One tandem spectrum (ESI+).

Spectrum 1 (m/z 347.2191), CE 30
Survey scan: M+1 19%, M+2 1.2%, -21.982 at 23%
60.0444   4, 67.0540   1 = C5H7+, 81.0697   1 = C6H9+, 90.0550   2, 93.0699   1 = C7H9+, 95.0853   1 = C7H11+, 107.0855   1 = C8H11+, 109.1010   1 = C8H13+, 121.1010   1 = C9H13+, 135.0805   2 = C9H11O+, 135.1166   1 = C10H15+, 147.1168   1 = C11H15+, 161.1319   1 = C12H17+, 177.1273   2 = C12H17O+, 223.1302   3 = C11H20NaO3+, 284.2948   5, 285.2984   1, 310.3091   1, 328.3212   2, 329.2051   1, 329.2485   1, 347.2178   100 = C19H32NaO4+ (precursor)
Annotation: Ion formula C19H32NaO4+; adduct and structure open. Another ion of the same compound would help confirm this. It comes off at 4.4 min.

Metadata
Source: Medicago sativa (alfalfa silage)
Mass spectrometer: Thermo Orbitrap Exploris 120
Study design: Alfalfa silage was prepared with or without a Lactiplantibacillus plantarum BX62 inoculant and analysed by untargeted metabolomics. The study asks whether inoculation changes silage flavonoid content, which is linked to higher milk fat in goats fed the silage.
Run details: method: positive mode; treatment: Lactiplantibacillus plantarum BX62 inoculation; material: alfalfa silage; chromatography: Reversed phase; Phenomenex Kinetex HILIC (50 x 2.1 mm, 2.6 μm); factor: BX62 inoculation
Data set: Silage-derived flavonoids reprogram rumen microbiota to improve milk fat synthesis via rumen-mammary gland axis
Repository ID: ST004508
